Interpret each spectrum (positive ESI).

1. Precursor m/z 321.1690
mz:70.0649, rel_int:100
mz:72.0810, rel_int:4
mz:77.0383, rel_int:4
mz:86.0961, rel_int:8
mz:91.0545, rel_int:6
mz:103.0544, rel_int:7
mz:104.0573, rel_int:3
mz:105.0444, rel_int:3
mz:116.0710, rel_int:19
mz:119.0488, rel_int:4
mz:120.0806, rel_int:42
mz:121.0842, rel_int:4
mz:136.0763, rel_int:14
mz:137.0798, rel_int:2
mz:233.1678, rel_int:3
Fragments with one fitting formula: 120.0806 C8H10N+, 116.0710 C5H10NO2+, 103.0544 C8H7+, 91.0545 C7H7+, 86.0961 C5H12N+, 70.0649 C4H8N+. Commonly read as 120.0806 (phenylalanine immonium), 70.0649 (proline immonium), though other structures fit. Observed at 9.2 min.

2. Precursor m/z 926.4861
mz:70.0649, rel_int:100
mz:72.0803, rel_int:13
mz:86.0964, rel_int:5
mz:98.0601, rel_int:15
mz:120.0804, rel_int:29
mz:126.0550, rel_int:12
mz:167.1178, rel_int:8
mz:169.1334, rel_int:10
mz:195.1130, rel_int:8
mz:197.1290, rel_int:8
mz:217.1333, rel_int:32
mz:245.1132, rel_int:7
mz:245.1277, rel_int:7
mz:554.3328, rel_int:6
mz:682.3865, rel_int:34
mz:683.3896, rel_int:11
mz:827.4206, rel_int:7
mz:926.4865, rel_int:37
Fragments with one fitting formula: 169.1334 C9H17N2O+, 167.1178 C9H15N2O+, 126.0550 C6H8NO2+, 120.0804 C8H10N+, 98.0601 C5H8NO+, 86.0964 C5H12N+, 72.0803 C4H10N+, 70.0649 C4H8N+. Commonly read as 120.0804 (phenylalanine immonium), 70.0649 (proline immonium), though other structures fit. Observed at 9.2 min.

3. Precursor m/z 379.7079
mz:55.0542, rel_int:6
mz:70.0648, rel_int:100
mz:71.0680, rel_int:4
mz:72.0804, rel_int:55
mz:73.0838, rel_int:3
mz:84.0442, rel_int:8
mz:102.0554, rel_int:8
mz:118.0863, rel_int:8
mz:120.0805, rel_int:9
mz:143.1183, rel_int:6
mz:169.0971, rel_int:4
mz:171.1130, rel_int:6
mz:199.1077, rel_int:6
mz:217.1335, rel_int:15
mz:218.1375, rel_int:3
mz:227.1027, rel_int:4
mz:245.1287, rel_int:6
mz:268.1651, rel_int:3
Fragments with one fitting formula: 171.1130 C8H15N2O2+, 143.1183 C7H15N2O+, 120.0805 C8H10N+, 118.0863 C5H12NO2+, 102.0554 C4H8NO2+, 84.0442 C4H6NO+, 72.0804 C4H10N+, 70.0648 C4H8N+, 55.0542 C4H7+. Commonly read as 70.0648 (proline immonium), though other structures fit. Observed at 9.2 min.

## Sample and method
Source: Pseudomonas aeruginosa
Acquired on: timsTOF Pro
Preparation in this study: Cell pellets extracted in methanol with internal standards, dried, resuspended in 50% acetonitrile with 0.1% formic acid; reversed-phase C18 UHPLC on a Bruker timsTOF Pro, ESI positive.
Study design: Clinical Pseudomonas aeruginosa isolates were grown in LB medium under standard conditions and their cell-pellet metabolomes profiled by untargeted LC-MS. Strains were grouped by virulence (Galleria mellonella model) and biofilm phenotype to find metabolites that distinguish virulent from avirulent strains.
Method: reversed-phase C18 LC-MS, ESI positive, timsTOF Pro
Time: grown to OD600 about 2
Medium: LB medium
Strain: isolate CH4681
Material: bacterial cell pellet
Extract: methanol
Title: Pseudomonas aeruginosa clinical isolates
Tags: Pseudomonas aeruginosa
